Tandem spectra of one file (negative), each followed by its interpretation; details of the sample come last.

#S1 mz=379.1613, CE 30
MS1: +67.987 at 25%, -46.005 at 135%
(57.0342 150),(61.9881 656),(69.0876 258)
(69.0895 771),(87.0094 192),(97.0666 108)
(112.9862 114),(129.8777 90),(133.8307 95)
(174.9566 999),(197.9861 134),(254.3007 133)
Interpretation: By mass alone: 97.0666 C6H9O-, 87.0094 C3H3O3-, 57.0342 C3H5O-. tR 15.2 min.

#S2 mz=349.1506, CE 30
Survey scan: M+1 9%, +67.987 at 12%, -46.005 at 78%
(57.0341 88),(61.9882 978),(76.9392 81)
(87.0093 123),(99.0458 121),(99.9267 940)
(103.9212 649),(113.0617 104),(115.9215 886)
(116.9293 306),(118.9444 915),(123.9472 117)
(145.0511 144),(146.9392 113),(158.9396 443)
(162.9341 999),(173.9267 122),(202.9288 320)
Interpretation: Ion formula probably C15H25O9-. This ion alone may not settle the call. Much of the strong signal is not assigned to this ion. tR 15.3 min.

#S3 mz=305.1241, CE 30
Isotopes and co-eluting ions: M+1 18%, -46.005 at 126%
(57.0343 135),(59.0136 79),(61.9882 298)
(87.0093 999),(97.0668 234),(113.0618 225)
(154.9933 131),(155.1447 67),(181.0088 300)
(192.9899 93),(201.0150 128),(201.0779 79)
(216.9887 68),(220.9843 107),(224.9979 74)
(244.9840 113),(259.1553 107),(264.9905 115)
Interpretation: Ion formula probably C13H21O8-. This ion alone may not settle the call. tR 15.3 min.
Peak assignments: m/z 201.0779 C9H13O5-; m/z 155.1447 C10H19O-; m/z 113.0618 C6H9O2-; m/z 97.0668 C6H9O-; m/z 87.0093 C3H3O3-; m/z 59.0136 C2H3O2-; m/z 57.0343 C3H5O-

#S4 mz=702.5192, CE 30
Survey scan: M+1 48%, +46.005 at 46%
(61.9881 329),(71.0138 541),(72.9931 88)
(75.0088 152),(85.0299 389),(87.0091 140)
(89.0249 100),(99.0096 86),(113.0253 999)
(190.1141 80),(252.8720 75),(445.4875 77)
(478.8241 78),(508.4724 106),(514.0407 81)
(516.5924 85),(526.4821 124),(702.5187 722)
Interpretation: By mass alone: 99.0096 C4H3O3-, 89.0249 C3H5O3-, 87.0091 C3H3O3-, 85.0299 C4H5O2-, 75.0088 C2H3O3-, 72.9931 C2HO3-, 71.0138 C3H3O2-. tR 15.3 min.

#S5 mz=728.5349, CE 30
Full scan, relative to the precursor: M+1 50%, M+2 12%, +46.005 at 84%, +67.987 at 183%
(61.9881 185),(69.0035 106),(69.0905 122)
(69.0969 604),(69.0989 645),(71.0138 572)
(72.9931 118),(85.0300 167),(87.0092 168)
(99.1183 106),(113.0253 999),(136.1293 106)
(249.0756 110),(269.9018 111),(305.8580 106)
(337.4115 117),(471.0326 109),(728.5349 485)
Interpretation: By mass alone: 113.0253 C5H5O3-, 99.1183 C7H15-, 87.0092 C3H3O3-, 85.0300 C4H5O2-, 72.9931 C2HO3-, 71.0138 C3H3O2-. Commonly read as 113.0253 (hexuronic acid or hexose fragment), though other structures fit. tR 15.4 min.

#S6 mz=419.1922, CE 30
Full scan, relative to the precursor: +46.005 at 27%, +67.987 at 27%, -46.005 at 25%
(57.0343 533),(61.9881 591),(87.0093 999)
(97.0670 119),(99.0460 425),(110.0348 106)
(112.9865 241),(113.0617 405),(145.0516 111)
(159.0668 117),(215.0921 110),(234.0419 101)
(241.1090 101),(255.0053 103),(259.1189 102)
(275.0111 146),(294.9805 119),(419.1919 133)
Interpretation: Likely magnesium adduct ion: MgC18H34NO6Cl-. tR 15.5 min.

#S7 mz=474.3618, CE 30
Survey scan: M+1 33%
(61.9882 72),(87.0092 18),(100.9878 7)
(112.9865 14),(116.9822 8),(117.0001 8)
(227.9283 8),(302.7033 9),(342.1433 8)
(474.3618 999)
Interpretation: Ranked ion formulas (unconfirmed): C26H52NO4S-, score 0.39. By mass alone: 87.0092 C3H3O3-. tR 15.5 min.

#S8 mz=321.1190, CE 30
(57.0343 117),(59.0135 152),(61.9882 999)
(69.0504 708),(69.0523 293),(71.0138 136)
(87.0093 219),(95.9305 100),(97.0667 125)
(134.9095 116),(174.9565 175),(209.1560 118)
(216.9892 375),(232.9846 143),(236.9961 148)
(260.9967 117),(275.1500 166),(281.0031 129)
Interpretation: Ion formula probably C13H21O9-. This ion alone may not settle the call. Much of the strong signal is not assigned to this ion. The spectrum may be mixed. tR 15.6 min.

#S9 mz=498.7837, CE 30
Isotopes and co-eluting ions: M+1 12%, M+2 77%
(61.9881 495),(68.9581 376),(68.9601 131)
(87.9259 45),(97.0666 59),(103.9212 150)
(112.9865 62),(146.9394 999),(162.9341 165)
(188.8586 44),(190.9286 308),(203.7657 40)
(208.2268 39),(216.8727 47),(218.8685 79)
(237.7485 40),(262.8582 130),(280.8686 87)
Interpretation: Likely inorganic or metal-containing ion. tR 15.7 min.

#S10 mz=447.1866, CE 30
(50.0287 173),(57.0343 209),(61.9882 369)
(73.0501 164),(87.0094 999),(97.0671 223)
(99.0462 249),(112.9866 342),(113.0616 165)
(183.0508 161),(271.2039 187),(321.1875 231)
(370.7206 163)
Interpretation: By mass alone: 113.0616 C6H9O2-, 87.0094 C3H3O3-, 57.0343 C3H5O-. The spectrum may be mixed. tR 15.9 min.

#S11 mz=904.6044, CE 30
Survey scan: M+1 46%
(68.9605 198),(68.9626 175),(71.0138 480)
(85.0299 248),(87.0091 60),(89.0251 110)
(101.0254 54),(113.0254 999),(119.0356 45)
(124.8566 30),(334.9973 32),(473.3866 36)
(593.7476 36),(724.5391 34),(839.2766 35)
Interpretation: By mass alone: 89.0251 C3H5O3-, 87.0091 C3H3O3-, 85.0299 C4H5O2-, 71.0138 C3H3O2-. tR 16.2 min.

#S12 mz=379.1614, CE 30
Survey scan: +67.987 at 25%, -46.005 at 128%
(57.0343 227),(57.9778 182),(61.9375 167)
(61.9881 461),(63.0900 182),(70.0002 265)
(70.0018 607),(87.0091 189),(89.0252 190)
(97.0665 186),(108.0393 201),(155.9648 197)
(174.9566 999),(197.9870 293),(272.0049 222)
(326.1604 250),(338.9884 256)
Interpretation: By mass alone: 97.0665 C6H9O-, 89.0252 C3H5O3-, 87.0091 C3H3O3-, 57.0343 C3H5O-. Commonly read as 89.0252 (lactate), though other structures fit. tR 16.3 min.

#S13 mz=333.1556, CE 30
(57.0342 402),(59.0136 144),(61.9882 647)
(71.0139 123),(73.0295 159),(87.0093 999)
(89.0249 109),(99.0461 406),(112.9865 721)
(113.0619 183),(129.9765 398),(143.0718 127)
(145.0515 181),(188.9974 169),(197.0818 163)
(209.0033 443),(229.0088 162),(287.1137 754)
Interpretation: Ion formula probably C15H25O8-. The call may need more than this one scan. The spectrum may be mixed. tR 16.5 min.
Peak assignments: m/z 287.1137 C13H19O7-; m/z 197.0818 C10H13O4-; m/z 145.0515 C6H9O4-; m/z 143.0718 C7H11O3-; m/z 113.0619 C6H9O2-; m/z 99.0461 C5H7O2-; m/z 89.0249 C3H5O3-; m/z 87.0093 C3H3O3-; m/z 73.0295 C3H5O2-; m/z 71.0139 C3H3O2-; m/z 59.0136 C2H3O2-; m/z 57.0342 C3H5O-

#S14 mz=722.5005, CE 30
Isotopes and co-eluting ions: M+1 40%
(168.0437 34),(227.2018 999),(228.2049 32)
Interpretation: Likely the lipid PC 28:0 (C36H72NO8P, [M+HCOO]-). tR 16.5 min.
Peak assignments: m/z 227.2018 C14H27O2-

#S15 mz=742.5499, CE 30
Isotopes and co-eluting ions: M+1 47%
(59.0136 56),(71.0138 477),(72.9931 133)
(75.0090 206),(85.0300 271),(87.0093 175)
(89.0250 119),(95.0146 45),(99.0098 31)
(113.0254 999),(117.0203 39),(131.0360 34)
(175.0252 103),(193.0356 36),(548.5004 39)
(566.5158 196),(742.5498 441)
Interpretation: Neutral losses: C6H8O6 to 566.5158. By mass alone: 89.0250 C3H5O3-, 87.0093 C3H3O3-, 85.0300 C4H5O2-, 75.0090 C2H3O3-, 72.9931 C2HO3-, 71.0138 C3H3O2-, 59.0136 C2H3O2-. tR 16.6 min.

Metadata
Sample origin: Homo sapiens
Instrument: Thermo Q Exactive Orbitrap
Extract: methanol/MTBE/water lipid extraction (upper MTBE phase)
Strain: MiaPaCa-2
Material: pancreatic cancer cells
Sample: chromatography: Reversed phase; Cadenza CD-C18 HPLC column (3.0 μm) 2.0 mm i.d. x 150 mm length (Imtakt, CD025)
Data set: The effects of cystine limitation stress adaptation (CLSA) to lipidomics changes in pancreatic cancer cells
